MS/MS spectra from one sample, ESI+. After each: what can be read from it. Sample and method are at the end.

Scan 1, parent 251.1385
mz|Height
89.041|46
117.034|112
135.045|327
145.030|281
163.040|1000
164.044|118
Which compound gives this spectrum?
Likely Caffeoyl putrescin, NCCCCNC(=O)C=Cc1ccc(O)c(O)c1 (C13H18N2O3, [M+H]+). Class: Cinnamic acids and derivatives. Confidence 0.88. Retention time: 0.8 min.
Peak assignments: 89.041 C7H5+; 117.034 C8H5O+; 135.045 C8H7O2+ (*C=Cc1ccc(O)c(O)c1); 163.040 C9H7O3+ caffeoyl acylium
Possible structures for C13H18N2O3 [M+H]+ (probability): 0.88 Caffeoyl putrescin, NCCCCNC(=O)C=Cc1ccc(O)c(O)c1; 0.12 none of these

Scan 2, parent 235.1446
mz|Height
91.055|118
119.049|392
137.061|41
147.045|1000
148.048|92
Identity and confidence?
[M+H]+ of C13H18N2O2; best candidate, uncertain: Coumaroyl putrescin, NCCCCNC(=O)C=Cc1ccc(O)cc1. Confidence 0.58. Retention time: 0.9 min.
Peak assignments: 91.055 C7H7+; 119.049 C8H7O+; 137.061 C8H9O2+; 147.045 C9H7O2+
Possible structures for C13H18N2O2 [M+H]+ (probability): 0.58 Coumaroyl putrescin, NCCCCNC(=O)C=Cc1ccc(O)cc1; 0.42 none of these

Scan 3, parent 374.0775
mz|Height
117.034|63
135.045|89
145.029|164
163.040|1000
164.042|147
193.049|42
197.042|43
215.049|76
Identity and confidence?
Unknown. Retention time: 2.6 min.

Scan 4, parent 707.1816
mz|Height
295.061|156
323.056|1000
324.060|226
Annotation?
Ion formula probably C32H35O18+. Confidence 0.80. Retention time: 3.5 min.
Peak assignments: 295.061 C17H11O5+; 323.056 C18H11O6+

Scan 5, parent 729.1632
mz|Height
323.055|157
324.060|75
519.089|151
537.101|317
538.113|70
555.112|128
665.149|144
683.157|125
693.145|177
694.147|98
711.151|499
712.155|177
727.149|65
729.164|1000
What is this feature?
Ion formula probably C32H34NaO18+. Confidence 0.59. Retention time: 3.5 min.
Peak assignments: 519.089 C25H20NaO11+; 665.149 C31H30NaO15+; 683.157 C31H32NaO16+; 711.151 C32H32NaO17+; 729.164 C32H34NaO18+ (precursor)
Possible structures for C32H34O18 [M+Na]+ (probability): 0.14 O=C(OC1CC(O)(C(=O)O)CC(O)C1O)C1=Cc2cc(O)c(O)cc2C(c2ccc(O)c(O)c2)C1C(=O)OC1CC(O)(C(=O)O)CC(O)C1O; 0.07 O=C(C=Cc1cc(O)c2c(c1)C(C(=O)OC1CC(O)(C(=O)O)CC(O)C1O)C(c1ccc(O)c(O)c1)O2)OC1CC(O)(C(=O)O)CC(O)C1O; 0.05 O=C(C=Cc1cc(O)c2c(c1)C(c1ccc(O)c(O)c1)C(C(=O)OC1CC(O)(C(=O)O)CC(O)C1O)O2)OC1CC(O)(C(=O)O)CC(O)C1O; 0.04 O=C(C=Cc1cc(O)c(O)c(-c2cc(C=CC(=O)OC3CC(O)(C(=O)O)CC(O)C3O)cc(O)c2O)c1)OC1CC(O)(C(=O)O)CC(O)C1O; 0.03 O=C(C=Cc1ccc(O)c2c1C(C(=O)OC1CC(O)(C(=O)O)CC(O)C1O)C(c1ccc(O)c(O)c1)O2)OC1CC(O)(C(=O)O)CC(O)C1O; 0.67 none of these

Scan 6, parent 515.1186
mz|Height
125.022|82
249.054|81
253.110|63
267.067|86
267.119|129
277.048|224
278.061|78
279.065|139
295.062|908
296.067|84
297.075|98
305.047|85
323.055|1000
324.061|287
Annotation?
C25H23O12+; most likely C25H22O12 as [M+H]+. No structure assigned. Confidence 0.78. Retention time: 3.5 min.
Peak assignments: 249.054 C16H9O3+; 253.110 C13H17O5+; 267.067 C16H11O4+; 267.119 C21H15+; 279.065 C17H11O4+; 295.062 C17H11O5+; 297.075 C17H13O5+; 323.055 C18H11O6+

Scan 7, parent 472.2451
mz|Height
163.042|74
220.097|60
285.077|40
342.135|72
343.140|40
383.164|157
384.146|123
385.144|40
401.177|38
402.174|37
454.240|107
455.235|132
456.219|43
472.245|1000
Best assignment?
C25H34N3O6+; most likely C25H33N3O6 as [M+H]+. No structure assigned. This scan alone may not settle the call. Confidence 0.88. Retention time: 3.6 min.
Peak assignments: 220.097 C12H14NO3+; 285.077 C16H13O5+; 342.135 C19H20NO5+; 383.164 C21H23N2O5+; 384.146 C21H22NO6+; 385.144 C20H21N2O6+; 454.240 C25H32N3O5+; 456.219 C24H30N3O6+; 472.245 C25H34N3O6+ (precursor)
Possible structures for C25H33N3O6 [M+H]+ (probability): 0.22 O=C1CCc2cc(O)c(O)cc2C(c2ccc(O)c(O)c2)CC(=O)NCCCCNCCCN1; 0.20 O=C(C=Cc1ccc(O)c(O)c1)NCCCCNCCCNC(=O)CCc1ccc(O)c(O)c1; 0.04 NCCCNCCCCN(C(=O)C=Cc1ccc(O)c(O)c1)C(=O)CCc1ccc(O)c(O)c1; 0.54 none of these

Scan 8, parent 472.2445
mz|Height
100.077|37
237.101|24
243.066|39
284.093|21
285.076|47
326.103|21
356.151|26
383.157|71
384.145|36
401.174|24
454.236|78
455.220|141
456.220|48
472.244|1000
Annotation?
Ion formula probably C25H34N3O6+. Confidence 0.80. Retention time: 3.6 min.
Peak assignments: 100.077 C5H10NO+; 243.066 C14H11O4+; 284.093 C16H14NO4+; 285.076 C16H13O5+; 326.103 C18H16NO5+; 356.151 C20H22NO5+; 384.145 C21H22NO6+; 401.174 C21H25N2O6+; 454.236 C25H32N3O5+; 455.220 C25H31N2O6+; 472.244 C25H34N3O6+ (precursor)

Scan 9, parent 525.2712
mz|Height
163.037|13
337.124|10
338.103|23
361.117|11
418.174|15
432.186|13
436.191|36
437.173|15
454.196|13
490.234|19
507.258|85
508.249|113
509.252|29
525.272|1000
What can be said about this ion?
Precursor loses NH3 to 508.249, H2O to 507.258, H2O + NH3 to 490.234. Candidate ion formulas, none certain: C28H37N4O6+ (score 0.68, explains 92%); C26H38N4NaO6+ (score 0.27, explains 96%). If C28H37N4O6+: fragment formulas: 508.249 C28H34N3O6+, 507.258 C28H35N4O5+, 490.234 C28H32N3O5+, 454.196 C24H28N3O6+, 437.173 C24H25N2O6+, 436.191 C24H26N3O5+, 432.186 C26H26NO5+, 361.117 C16H17N4O6+, 338.103 C19H16NO5+, 337.124 C19H17N2O4+, 163.037 C4H7N2O5+. Retention time: 3.7 min.

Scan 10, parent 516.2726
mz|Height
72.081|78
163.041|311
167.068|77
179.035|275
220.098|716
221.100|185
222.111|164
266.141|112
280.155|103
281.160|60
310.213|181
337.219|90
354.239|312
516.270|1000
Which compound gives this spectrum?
C27H38N3O7+; most likely C27H37N3O7 as [M+H]+. No structure assigned. This scan alone may not settle the call. Confidence 0.80. Retention time: 3.8 min.
Peak assignments: 72.081 C4H10N+; 163.041 C9H7O3+; 167.068 C4H11N2O5+; 179.035 C9H7O4+; 220.098 C12H14NO3+; 266.141 C14H20NO4+; 280.155 C15H22NO4+; 281.160 C12H25O7+; 310.213 C16H28N3O3+; 337.219 C23H29O2+; 354.239 C18H32N3O4+; 516.270 C27H38N3O7+ (precursor)
Possible structures for C27H37N3O7 [M+H]+ (probability): 0.08 COc1cc(C=CC(=O)NCCCCNCCCNC(=O)CCc2ccc(O)c(O)c2)cc(OC)c1O (in silico); 0.03 COc1cc(C=CC(=O)NCCCNCCCCNC(=O)CCc2ccc(O)c(O)c2)cc(OC)c1O (in silico); 0.89 none of these

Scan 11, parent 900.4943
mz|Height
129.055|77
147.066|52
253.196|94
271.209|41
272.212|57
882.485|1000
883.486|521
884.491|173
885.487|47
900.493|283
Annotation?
[M+H]+ of C45H73NO17; a weak lead is CC1CNC2(OC3CC4C5CC=C6CC(OC7OC(CO)C(O)C(OC8OC(CO)C(O)C(O)C8O)C7OC7OC(C)C(O)C(O)C7O)CCC6(C)C5CCC4(C)C3C2C)C(O)C1 or something close to it. Class: Steroids and steroid derivatives. Confidence 0.52. Retention time: 3.9 min.
Peak assignments: 129.055 C6H9O3+; 147.066 C6H11O4+; 253.196 C19H25+; 271.209 C19H27O+; 882.485 C45H72NO16+; 900.493 C45H74NO17+ (precursor)

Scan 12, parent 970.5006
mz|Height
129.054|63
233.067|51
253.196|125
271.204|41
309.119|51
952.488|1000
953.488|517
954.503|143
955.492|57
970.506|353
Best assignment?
C48H76NO19+; most likely C48H75NO19 as [M+H]+. No structure assigned. Confidence 0.76. Retention time: 4.1 min.
Peak assignments: 129.054 C6H9O3+; 233.067 C9H13O7+; 253.196 C19H25+; 271.204 C19H27O+; 309.119 C12H21O9+; 952.488 C48H74NO18+; 953.488 C48H73O19+; 970.506 C48H76NO19+ (precursor)

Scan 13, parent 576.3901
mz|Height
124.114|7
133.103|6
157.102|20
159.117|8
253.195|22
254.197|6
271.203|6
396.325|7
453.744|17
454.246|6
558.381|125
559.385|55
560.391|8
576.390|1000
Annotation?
[M+H]+ of C33H53NO7; a weak lead is 3beta-{O-glucopyranosyloxy}-22alphaN-spirosol-5-ene, CC1CCC2(NC1)OC1CC3C4CC=C5CC(OC6OC(CO)C(O)C(O)C6O)CCC5(C)C4CCC3(C)C1C2C or something close to it. Class: Steroids and steroid derivatives. Confidence 0.53. Retention time: 4.2 min.
Peak assignments: 124.114 C8H14N+; 133.103 C10H13+; 157.102 C12H13+; 159.117 C12H15+; 253.195 C19H25+; 558.381 C33H52NO6+; 576.390 C33H54NO7+ (precursor)
Possible structures for C33H53NO7 [M+H]+ (probability): 0.53 3beta-{O-glucopyranosyloxy}-22alphaN-spirosol-5-ene, CC1CCC2(NC1)OC1CC3C4CC=C5CC(OC6OC(CO)C(O)C(O)C6O)CCC5(C)C4CCC3(C)C1C2C; 0.47 none of these

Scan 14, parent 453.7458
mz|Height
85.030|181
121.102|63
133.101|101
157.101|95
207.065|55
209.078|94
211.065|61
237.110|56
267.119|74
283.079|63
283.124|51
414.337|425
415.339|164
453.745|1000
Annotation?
Small ions: 85.030 C4H5O2+. Retention time: 4.2 min.

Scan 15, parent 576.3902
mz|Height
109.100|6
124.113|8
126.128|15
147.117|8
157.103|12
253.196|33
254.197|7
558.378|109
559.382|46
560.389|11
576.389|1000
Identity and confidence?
[M+H]+ of C33H53NO7; a weak lead is 3beta-{O-glucopyranosyloxy}-22alphaN-spirosol-5-ene, CC1CCC2(NC1)OC1CC3C4CC=C5CC(OC6OC(CO)C(O)C(O)C6O)CCC5(C)C4CCC3(C)C1C2C or something close to it. Class: Steroids and steroid derivatives. Confidence 0.54. Retention time: 4.2 min.
Peak assignments: 109.100 C8H13+; 124.113 C8H14N+; 126.128 C8H16N+; 147.117 C11H15+; 157.103 C12H13+; 253.196 C19H25+; 558.378 C33H52NO6+; 576.389 C33H54NO7+ (precursor)
Possible structures for C33H53NO7 [M+H]+ (probability): 0.54 3beta-{O-glucopyranosyloxy}-22alphaN-spirosol-5-ene, CC1CCC2(NC1)OC1CC3C4CC=C5CC(OC6OC(CO)C(O)C(O)C6O)CCC5(C)C4CCC3(C)C1C2C; 0.46 none of these

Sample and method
Source given for the study: Homo sapiens
Mass spectrometer: maXis
Material: eggplant
Method: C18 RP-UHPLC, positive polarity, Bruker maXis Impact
Extract: ethanol
Project: CIAO C18-LC-MS/MS Positive Polarity
